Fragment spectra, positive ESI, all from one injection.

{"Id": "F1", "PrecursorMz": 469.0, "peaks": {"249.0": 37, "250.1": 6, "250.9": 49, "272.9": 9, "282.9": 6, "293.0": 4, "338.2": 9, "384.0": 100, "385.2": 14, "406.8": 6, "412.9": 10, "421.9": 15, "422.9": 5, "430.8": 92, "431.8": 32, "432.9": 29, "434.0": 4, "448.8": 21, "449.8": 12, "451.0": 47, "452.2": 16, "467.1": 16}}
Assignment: Likely inorganic or metal-containing ion. (p = 0.65). It comes off at 40.1 min.

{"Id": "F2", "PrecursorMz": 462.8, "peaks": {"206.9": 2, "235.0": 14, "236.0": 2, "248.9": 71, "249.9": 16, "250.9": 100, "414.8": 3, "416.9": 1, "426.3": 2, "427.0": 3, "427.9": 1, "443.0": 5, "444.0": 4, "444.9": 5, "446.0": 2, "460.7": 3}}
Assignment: Likely inorganic or metal-containing ion. (p = 0.65). It comes off at 40.7 min.

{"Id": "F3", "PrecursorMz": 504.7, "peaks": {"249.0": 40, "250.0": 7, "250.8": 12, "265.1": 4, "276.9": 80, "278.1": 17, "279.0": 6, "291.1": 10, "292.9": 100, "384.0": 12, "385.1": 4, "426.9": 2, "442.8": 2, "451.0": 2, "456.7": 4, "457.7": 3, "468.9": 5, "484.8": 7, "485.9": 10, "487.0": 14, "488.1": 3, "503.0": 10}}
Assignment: Likely inorganic or metal-containing ion. (p = 0.65). It comes off at 41.5 min.

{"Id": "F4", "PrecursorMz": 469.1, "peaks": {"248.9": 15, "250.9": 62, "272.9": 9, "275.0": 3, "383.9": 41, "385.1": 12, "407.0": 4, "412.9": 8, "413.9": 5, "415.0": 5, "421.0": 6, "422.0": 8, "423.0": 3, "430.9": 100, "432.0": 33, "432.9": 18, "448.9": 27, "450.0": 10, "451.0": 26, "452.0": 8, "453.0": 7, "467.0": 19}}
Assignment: Likely inorganic or metal-containing ion. (p = 0.65). It comes off at 41.0 min.

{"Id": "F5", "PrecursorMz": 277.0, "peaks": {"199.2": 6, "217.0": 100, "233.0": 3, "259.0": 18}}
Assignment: Likely inorganic or metal-containing ion. (p = 0.65). It comes off at 41.0 min.

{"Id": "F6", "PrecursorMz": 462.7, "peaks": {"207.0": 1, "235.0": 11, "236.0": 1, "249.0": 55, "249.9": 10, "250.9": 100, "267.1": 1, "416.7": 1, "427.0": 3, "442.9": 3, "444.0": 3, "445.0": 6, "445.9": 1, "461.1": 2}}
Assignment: Likely inorganic or metal-containing ion. (p = 0.65). It comes off at 41.3 min.

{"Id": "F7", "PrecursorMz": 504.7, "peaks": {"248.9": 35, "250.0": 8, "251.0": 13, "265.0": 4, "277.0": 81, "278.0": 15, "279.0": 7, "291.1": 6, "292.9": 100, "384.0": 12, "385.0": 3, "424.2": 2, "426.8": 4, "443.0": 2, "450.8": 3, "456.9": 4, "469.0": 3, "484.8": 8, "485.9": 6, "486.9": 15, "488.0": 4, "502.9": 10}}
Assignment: Likely inorganic or metal-containing ion. (p = 0.65). It comes off at 41.5 min.

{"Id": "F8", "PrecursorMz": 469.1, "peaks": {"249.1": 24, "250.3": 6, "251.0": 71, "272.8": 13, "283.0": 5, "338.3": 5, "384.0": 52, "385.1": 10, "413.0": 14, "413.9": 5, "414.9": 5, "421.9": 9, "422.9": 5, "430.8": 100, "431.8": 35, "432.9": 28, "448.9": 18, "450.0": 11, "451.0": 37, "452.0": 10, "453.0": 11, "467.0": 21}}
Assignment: Likely inorganic or metal-containing ion. (p = 0.65). It comes off at 41.1 min.

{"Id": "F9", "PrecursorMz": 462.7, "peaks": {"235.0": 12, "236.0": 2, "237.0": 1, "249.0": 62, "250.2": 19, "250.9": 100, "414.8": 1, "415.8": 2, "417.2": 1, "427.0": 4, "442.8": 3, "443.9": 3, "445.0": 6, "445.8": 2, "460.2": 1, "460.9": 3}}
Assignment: Likely inorganic or metal-containing ion. (p = 0.65). It comes off at 41.2 min.

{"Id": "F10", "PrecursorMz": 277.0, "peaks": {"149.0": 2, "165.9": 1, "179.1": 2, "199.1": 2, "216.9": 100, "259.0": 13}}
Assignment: Likely inorganic or metal-containing ion. (p = 0.65). It comes off at 33.1 min.

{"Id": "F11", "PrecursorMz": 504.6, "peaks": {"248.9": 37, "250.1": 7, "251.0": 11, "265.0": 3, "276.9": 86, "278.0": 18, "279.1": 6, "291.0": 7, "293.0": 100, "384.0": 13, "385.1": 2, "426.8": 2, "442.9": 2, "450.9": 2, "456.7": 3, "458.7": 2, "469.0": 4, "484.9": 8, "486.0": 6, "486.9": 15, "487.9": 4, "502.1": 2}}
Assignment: Likely inorganic or metal-containing ion. (p = 0.65). It comes off at 41.3 min.

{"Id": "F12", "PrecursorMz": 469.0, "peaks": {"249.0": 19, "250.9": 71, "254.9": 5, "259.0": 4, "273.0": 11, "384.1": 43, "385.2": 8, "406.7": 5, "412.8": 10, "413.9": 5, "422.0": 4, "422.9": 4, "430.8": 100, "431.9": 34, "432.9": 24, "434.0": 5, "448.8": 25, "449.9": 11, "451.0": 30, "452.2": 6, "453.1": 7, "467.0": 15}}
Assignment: Likely inorganic or metal-containing ion. (p = 0.65). It comes off at 41.5 min.

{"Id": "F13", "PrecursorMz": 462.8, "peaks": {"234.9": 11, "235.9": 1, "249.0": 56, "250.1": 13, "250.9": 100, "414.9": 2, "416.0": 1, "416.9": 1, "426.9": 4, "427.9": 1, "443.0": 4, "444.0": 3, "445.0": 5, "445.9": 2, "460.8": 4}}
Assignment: Likely inorganic or metal-containing ion. (p = 0.65). It comes off at 41.1 min.

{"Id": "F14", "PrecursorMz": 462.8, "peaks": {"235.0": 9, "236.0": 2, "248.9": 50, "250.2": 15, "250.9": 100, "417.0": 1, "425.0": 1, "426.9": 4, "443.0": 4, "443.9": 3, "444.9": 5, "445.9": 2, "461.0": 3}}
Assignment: Likely inorganic or metal-containing ion. (p = 0.65). It comes off at 41.3 min.

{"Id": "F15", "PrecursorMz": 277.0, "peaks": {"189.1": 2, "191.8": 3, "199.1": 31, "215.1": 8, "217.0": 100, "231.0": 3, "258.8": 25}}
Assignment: Likely inorganic or metal-containing ion. (p = 0.65). It comes off at 32.8 min.

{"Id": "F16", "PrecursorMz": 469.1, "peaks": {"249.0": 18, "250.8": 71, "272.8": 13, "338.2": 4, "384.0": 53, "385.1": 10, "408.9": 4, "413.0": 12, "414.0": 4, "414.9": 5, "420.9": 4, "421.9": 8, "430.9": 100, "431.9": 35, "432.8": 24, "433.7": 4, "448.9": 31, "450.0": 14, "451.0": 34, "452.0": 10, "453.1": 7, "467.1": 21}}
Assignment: Likely inorganic or metal-containing ion. (p = 0.65). It comes off at 41.2 min.

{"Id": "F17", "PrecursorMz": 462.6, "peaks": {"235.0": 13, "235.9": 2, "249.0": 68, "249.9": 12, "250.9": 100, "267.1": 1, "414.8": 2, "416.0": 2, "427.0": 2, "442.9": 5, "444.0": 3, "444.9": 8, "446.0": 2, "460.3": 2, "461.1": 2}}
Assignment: Likely inorganic or metal-containing ion. (p = 0.65). It comes off at 41.1 min.

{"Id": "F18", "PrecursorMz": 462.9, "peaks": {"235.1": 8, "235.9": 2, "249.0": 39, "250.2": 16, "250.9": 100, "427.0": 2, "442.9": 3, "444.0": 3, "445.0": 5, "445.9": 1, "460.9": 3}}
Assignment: Likely inorganic or metal-containing ion. (p = 0.65). It comes off at 41.5 min.

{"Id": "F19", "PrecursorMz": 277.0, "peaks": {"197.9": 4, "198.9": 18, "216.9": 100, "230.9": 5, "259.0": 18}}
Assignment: Likely inorganic or metal-containing ion. (p = 0.65). It comes off at 40.4 min.

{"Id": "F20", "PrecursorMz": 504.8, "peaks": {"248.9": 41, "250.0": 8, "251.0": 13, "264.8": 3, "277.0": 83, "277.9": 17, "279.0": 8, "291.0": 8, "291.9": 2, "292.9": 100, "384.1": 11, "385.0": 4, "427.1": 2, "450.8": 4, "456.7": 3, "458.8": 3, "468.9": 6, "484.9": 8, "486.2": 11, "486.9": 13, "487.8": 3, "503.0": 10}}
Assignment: Likely inorganic or metal-containing ion. (p = 0.65). It comes off at 41.0 min.

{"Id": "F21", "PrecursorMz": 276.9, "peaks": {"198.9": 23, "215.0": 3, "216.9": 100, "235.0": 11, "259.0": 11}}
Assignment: Best ion formula, uncertain: C8H5Cl3NaO3+. (p = 0.54). It comes off at 33.1 min.
Possible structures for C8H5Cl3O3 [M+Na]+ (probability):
  2,4,5-Trichlorophenoxyacetic acid, O=C(O)COc1cc(Cl)c(Cl)cc1Cl (0.36)
  none of these (0.64)

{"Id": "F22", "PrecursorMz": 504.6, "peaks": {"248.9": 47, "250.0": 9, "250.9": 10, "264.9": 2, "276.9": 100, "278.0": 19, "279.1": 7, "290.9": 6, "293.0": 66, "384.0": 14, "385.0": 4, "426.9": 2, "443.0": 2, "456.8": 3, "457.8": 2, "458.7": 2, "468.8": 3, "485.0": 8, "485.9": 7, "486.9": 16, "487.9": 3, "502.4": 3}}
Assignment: Likely inorganic or metal-containing ion. (p = 0.65). It comes off at 40.7 min.

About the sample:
Organism or sample type: Natronocalculus amylovorans
Instrument: LTQ XL
Preparation in this study: Freeze-dried biomass extracted by modified Bligh-Dyer, redissolved in hexane:isopropanol:water, analysed by normal-phase HPLC-ion trap MS (LTQ XL).
Material: archaeal biomass lipid extract
Setting: hypersaline lake isolate
Dataset: Lipidome of archaea From Hypersaline Lakes2
